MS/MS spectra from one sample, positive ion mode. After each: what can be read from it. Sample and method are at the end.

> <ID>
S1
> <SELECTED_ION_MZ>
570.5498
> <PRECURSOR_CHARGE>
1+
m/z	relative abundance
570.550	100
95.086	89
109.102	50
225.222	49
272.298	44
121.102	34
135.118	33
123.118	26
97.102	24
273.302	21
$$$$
Small ions: 135.118 C10H15+, 123.118 C9H15+, 121.102 C9H13+, 109.102 C8H13+, 97.102 C7H13+, 95.086 C7H11+. Ranked ion formulas (unconfirmed): C35H72NO4+ 0.14. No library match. It comes off at 15.9 min.

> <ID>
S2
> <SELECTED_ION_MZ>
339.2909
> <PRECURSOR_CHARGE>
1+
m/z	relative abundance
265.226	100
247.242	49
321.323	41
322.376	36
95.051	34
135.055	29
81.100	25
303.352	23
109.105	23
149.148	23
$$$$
Ion formula probably C21H39O3+. Some main peaks are unassigned, so the spectrum may be mixed. It comes off at 15.8 min.

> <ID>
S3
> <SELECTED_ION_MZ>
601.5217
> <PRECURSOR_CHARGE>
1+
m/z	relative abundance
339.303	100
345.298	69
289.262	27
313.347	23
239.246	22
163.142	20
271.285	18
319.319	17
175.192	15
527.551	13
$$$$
Ion formula probably C39H69O4+. It comes off at 16.1 min.

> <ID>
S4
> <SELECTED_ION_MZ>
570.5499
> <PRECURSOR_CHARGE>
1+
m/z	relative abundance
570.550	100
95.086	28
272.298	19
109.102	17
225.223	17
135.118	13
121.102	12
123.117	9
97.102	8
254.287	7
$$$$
Small ions: 135.118 C10H15+, 123.117 C9H15+, 121.102 C9H13+, 109.102 C8H13+, 97.102 C7H13+, 95.086 C7H11+. Formula: undetermined. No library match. It comes off at 16.1 min.

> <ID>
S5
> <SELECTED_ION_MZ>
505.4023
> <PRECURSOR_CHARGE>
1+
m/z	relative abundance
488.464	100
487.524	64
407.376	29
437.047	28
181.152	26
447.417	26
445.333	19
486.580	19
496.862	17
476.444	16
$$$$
Ion formula probably C30H53N2O4+. This scan alone may not settle the call. Some main peaks are unassigned, so the spectrum may be mixed. It comes off at 15.7 min.

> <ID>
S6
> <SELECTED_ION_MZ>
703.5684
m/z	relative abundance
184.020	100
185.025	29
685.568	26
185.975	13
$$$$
Ion formula probably C47H75O4+. This scan alone may not settle the call. Some main peaks are unassigned, so the spectrum may be mixed. It comes off at 16.5 min.

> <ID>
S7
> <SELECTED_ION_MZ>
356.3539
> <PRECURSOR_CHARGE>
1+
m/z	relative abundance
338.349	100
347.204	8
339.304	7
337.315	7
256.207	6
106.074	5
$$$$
Ion formula probably C22H46NO2+. Some main peaks are unassigned, so the spectrum may be mixed. It comes off at 15.7 min.

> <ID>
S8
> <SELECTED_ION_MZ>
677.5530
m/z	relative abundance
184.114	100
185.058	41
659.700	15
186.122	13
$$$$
Ion formula probably C45H73O4+. This scan alone may not settle the call. Some main peaks are unassigned, so the spectrum may be mixed. It comes off at 16.2 min.

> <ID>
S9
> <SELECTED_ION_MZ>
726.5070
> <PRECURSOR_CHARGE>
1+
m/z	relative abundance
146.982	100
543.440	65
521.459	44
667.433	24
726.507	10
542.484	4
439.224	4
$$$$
C38H74NNaO8P+; most likely C38H74NO8P as [M+Na]+. No structure assigned. Class: Glycerophospholipids. Confidence 0.87. It comes off at 16.5 min.
Peak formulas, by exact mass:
146.982 C2H5NaO4P+
439.224 C21H37NaO6P+
521.459 C33H61O4+
543.440 C33H60NaO4+
667.433 C35H65NaO8P+ loss of C3H9N
726.507 precursor

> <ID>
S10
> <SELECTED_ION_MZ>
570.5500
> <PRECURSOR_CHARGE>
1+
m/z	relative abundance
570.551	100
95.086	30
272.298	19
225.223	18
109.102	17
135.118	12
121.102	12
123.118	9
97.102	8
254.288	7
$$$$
Small ions: 135.118 C10H15+, 123.118 C9H15+, 121.102 C9H13+, 109.102 C8H13+, 97.102 C7H13+, 95.086 C7H11+. Formula: undetermined. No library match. It comes off at 15.8 min.

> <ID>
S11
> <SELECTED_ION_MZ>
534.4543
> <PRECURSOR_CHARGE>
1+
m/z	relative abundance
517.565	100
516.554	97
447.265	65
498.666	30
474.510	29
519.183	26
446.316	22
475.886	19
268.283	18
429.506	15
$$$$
Ion formula probably C33H60NO4+. This scan alone may not settle the call. Some main peaks are unassigned, so the spectrum may be mixed. It comes off at 15.9 min.

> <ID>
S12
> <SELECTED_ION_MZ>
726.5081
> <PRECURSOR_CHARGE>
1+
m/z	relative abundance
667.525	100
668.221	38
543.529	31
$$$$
Ion formula probably C38H74NNaO8P+. This scan alone may not settle the call. Some main peaks are unassigned, so the spectrum may be mixed. It comes off at 16.4 min.

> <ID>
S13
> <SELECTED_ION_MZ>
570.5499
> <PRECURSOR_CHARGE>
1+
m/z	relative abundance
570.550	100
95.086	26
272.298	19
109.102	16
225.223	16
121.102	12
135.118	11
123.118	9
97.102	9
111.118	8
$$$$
Small ions: 135.118 C10H15+, 123.118 C9H15+, 121.102 C9H13+, 111.118 C8H15+, 109.102 C8H13+, 97.102 C7H13+, 95.086 C7H11+. Formula: undetermined. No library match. It comes off at 15.6 min.

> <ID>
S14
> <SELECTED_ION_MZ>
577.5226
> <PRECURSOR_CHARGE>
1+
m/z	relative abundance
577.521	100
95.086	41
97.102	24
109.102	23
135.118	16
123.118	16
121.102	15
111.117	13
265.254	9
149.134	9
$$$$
C37H69O4+; most likely C37H70O5 as [M+H-H2O]+. No structure assigned. Class: Glycerolipids. Confidence 0.92. It comes off at 15.6 min.
Peak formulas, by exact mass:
95.086 C7H11+
97.102 C7H13+
109.102 C8H13+
111.117 C8H15+
121.102 C9H13+
123.118 C9H15+
135.118 C10H15+
149.134 C11H17+
265.254 C18H33O+
577.521 precursor

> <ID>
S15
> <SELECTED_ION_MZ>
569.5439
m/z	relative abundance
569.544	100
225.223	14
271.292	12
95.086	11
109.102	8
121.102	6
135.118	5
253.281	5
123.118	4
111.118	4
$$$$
Small ions: 135.118 C10H15+, 123.118 C9H15+, 121.102 C9H13+, 111.118 C8H15+, 109.102 C8H13+, 95.086 C7H11+. Formula: undetermined. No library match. It comes off at 15.8 min.

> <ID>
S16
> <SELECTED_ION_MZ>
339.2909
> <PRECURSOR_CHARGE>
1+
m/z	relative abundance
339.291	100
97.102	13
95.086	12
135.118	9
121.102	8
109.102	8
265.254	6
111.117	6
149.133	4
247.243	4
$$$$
C21H39O3+; most likely C21H40O4 as [M+H-H2O]+. No structure assigned. Confidence 0.84. It comes off at 15.8 min.
Peak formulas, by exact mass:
95.086 C7H11+
97.102 C7H13+
109.102 C8H13+
111.117 C8H15+
121.102 C9H13+
135.118 C10H15+
149.133 C11H17+
247.243 C18H31+ loss of C3H8O3
265.254 C18H33O+ loss of C3H6O2
339.291 precursor

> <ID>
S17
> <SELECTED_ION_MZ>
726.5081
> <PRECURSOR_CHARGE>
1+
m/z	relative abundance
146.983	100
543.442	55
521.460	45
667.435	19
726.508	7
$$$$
C38H74NNaO8P+; most likely C38H74NO8P as [M+Na]+. No structure assigned. Class: Glycerophospholipids. Confidence 0.87. It comes off at 16.4 min.
Peak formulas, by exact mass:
146.983 C2H5NaO4P+
521.460 C33H61O4+
667.435 C35H65NaO8P+ loss of C3H9N
726.508 precursor

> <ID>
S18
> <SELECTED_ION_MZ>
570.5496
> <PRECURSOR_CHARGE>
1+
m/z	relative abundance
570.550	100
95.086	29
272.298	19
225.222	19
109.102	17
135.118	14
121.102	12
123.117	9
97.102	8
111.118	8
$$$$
Small ions: 135.118 C10H15+, 123.117 C9H15+, 121.102 C9H13+, 111.118 C8H15+, 109.102 C8H13+, 97.102 C7H13+, 95.086 C7H11+. Formula: undetermined. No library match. It comes off at 16.0 min.

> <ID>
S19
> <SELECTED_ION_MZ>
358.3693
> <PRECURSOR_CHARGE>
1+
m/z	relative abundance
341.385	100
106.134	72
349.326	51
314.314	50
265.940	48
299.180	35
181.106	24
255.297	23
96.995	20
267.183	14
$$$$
Ion formula probably C22H48NO2+. It comes off at 16.2 min.

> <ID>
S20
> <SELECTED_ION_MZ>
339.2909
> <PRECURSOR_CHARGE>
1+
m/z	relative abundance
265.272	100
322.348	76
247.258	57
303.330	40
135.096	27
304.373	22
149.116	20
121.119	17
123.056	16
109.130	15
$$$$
Ion formula probably C21H39O3+. This scan alone may not settle the call. Some main peaks are unassigned, so the spectrum may be mixed. It comes off at 15.6 min.

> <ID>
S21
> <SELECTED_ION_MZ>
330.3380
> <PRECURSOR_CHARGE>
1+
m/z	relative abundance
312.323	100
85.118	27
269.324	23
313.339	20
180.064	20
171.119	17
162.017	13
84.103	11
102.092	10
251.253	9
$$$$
Ion formula probably C20H44NO2+. Some main peaks are unassigned, so the spectrum may be mixed. It comes off at 16.2 min.

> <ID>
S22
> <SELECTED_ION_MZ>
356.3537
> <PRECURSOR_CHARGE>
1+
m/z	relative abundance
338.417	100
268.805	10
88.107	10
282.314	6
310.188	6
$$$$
Composition C22H46NO2+; not identified further. Some main peaks are unassigned, so the spectrum may be mixed. It comes off at 16.6 min.

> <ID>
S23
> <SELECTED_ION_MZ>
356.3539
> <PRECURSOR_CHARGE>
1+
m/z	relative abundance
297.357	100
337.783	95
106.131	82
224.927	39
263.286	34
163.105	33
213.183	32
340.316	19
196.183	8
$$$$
Composition C22H46NO2+; not identified further. Some main peaks are unassigned, so the spectrum may be mixed. It comes off at 16.1 min.

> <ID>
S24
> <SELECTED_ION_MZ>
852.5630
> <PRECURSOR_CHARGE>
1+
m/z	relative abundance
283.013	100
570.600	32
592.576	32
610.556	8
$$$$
Ion formula probably C43H83NO13P+. This scan alone may not settle the call. It comes off at 15.7 min.

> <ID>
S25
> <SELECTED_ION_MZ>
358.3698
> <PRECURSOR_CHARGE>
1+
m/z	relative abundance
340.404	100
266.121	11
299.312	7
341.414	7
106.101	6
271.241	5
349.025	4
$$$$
Ion formula probably C22H48NO2+. Some main peaks are unassigned, so the spectrum may be mixed. It comes off at 16.5 min.

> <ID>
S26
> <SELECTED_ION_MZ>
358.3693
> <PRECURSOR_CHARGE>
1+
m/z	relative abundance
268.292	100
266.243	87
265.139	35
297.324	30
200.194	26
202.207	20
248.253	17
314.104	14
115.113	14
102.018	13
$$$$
Ion formula probably C22H48NO2+. It comes off at 16.3 min.

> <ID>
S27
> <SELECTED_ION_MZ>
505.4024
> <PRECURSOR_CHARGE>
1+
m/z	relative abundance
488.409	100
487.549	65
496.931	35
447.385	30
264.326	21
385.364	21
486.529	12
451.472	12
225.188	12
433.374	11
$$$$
Ion formula probably C30H53N2O4+. This scan alone may not settle the call. Some main peaks are unassigned, so the spectrum may be mixed. It comes off at 15.8 min.

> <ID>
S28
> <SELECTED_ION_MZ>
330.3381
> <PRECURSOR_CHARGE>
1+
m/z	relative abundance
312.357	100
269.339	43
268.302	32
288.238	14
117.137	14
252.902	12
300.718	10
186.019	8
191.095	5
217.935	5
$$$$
Composition C20H44NO2+; not identified further. Some main peaks are unassigned, so the spectrum may be mixed. It comes off at 16.0 min.

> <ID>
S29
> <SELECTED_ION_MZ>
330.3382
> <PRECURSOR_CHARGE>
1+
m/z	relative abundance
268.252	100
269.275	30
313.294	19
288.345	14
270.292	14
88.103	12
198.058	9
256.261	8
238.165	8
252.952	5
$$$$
Ion formula probably C20H44NO2+. Some main peaks are unassigned, so the spectrum may be mixed. It comes off at 15.7 min.

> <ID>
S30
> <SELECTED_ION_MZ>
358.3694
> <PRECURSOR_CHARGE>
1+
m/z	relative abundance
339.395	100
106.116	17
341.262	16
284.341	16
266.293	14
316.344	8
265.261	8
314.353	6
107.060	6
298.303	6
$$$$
Ion formula probably C22H48NO2+. Some main peaks are unassigned, so the spectrum may be mixed. It comes off at 15.9 min.

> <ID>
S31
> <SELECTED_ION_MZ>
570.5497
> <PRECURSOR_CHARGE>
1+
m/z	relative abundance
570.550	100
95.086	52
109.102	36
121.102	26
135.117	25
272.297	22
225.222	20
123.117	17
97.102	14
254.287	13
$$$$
Ion formula probably C35H72NO4+. This scan alone may not settle the call. Confidence 0.70. It comes off at 16.6 min.
Peak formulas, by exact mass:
95.086 C7H11+
97.102 C7H13+
109.102 C8H13+
121.102 C9H13+
123.117 C9H15+
135.117 C10H15+
225.222 C15H29O+
570.550 precursor

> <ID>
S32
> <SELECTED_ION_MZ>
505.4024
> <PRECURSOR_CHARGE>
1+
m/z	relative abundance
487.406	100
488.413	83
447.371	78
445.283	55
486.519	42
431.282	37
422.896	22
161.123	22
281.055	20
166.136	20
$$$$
Ion formula probably C30H53N2O4+. This scan alone may not settle the call. Some main peaks are unassigned, so the spectrum may be mixed. It comes off at 16.4 min.

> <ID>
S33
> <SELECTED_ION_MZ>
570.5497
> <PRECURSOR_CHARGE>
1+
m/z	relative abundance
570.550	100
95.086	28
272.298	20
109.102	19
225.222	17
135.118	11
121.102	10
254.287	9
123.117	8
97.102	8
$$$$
Ion formula probably C35H72NO4+. This scan alone may not settle the call. Confidence 0.59. It comes off at 16.4 min.
Peak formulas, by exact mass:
95.086 C7H11+
97.102 C7H13+
109.102 C8H13+
121.102 C9H13+
123.117 C9H15+
135.118 C10H15+
225.222 C15H29O+
570.550 precursor

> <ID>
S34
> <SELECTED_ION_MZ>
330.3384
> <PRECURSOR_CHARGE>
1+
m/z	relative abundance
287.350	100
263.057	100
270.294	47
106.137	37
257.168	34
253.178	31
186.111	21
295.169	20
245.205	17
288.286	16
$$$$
Ion formula probably C20H44NO2+. Some main peaks are unassigned, so the spectrum may be mixed. It comes off at 16.5 min.

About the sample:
Source: Homo sapiens
Mass spectrometer: LTQ Orbitrap Velos
Preparation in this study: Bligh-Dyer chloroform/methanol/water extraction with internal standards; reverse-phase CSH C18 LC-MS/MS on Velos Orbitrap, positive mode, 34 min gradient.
Material: cells
Time: 48 h
Strain: HEK293T
Treatment: viral protein orf8 plasmid
Study: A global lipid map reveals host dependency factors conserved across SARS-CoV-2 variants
